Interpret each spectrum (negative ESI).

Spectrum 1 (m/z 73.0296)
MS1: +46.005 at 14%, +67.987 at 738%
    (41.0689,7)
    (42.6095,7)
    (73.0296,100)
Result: The ion is C3H5O2-. This scan alone may not settle the call. tR 7.3 min. Collision energy 77.

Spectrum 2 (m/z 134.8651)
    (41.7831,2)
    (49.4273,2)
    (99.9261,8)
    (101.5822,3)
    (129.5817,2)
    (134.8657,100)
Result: Reads as inorganic or metal-containing ion. This scan alone may not settle the call. The spectrum may be mixed. tR 7.3 min. Collision energy 77.

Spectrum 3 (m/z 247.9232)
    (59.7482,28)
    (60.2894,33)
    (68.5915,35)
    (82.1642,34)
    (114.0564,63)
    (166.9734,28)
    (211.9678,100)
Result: Reads as inorganic or metal-containing ion. The spectrum may be mixed. tR 7.3 min. Collision energy 77.

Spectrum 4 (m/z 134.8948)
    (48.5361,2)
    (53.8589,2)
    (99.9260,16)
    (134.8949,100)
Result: Reads as inorganic or metal-containing ion. This scan alone may not settle the call. The spectrum may be mixed. tR 7.3 min. Collision energy 77.

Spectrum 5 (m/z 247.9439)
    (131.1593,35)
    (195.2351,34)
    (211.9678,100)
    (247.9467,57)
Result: Reads as inorganic or metal-containing ion. This scan alone may not settle the call. tR 7.3 min. Collision energy 77.

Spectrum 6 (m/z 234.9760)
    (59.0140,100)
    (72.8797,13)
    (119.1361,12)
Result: Reads as inorganic or metal-containing ion. This scan alone may not settle the call. tR 7.3 min. Collision energy 77.

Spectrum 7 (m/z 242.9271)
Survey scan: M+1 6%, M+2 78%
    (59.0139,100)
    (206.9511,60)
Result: Reads as inorganic or metal-containing ion. This scan alone may not settle the call. tR 7.3 min. Collision energy 77.

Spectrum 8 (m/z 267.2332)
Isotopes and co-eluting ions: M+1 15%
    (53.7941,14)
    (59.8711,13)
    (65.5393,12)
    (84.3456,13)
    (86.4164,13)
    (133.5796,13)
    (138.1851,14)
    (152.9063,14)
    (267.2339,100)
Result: Tentative composition C17H31O2-. This scan alone may not settle the call. Much of the strong signal is not assigned to this ion. tR 7.3 min. Collision energy 77.

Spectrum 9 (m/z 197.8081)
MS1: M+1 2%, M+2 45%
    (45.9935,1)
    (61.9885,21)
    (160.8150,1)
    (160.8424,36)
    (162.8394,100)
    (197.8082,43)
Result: Reads as inorganic or metal-containing ion. This scan alone may not settle the call. tR 7.3 min. Collision energy 77.

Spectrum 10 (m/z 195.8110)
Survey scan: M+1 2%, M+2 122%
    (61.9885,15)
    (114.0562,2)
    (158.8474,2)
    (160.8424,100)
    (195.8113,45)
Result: Reads as inorganic or metal-containing ion. This scan alone may not settle the call. tR 7.3 min. Collision energy 77.

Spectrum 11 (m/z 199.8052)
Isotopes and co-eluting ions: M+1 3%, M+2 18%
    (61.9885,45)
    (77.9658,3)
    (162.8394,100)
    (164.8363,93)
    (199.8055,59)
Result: Reads as inorganic or metal-containing ion. This scan alone may not settle the call. tR 7.3 min. Collision energy 77.

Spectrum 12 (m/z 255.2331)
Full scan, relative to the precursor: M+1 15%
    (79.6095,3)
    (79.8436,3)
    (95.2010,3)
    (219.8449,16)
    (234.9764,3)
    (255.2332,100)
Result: The ion is C16H31O2-. This scan alone may not settle the call. tR 7.3 min. Collision energy 77.

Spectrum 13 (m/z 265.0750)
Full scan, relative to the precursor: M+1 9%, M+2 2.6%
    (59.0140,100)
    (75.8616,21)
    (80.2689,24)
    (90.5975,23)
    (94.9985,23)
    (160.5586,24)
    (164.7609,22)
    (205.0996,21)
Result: The ion is C10H17O6S-. This scan alone may not settle the call. Much of the strong signal is not assigned to this ion. tR 7.3 min. Collision energy 77.

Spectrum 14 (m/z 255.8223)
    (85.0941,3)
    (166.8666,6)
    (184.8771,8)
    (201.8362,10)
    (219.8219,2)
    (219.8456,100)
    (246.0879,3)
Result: Reads as inorganic or metal-containing ion. tR 7.3 min. Collision energy 77.

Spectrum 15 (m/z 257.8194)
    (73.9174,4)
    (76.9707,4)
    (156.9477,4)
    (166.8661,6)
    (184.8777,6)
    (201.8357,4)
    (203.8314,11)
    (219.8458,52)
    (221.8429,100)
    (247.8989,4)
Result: Reads as inorganic or metal-containing ion. tR 7.3 min. Collision energy 77.

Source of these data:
Source: Escherichia coli
Acquired on: Thermo Orbitrap Exploris 240
Sample metadata: time: 2 h; dose: 4x MIC; material: bacterial cell pellet; strain: clinical isolate
Dataset: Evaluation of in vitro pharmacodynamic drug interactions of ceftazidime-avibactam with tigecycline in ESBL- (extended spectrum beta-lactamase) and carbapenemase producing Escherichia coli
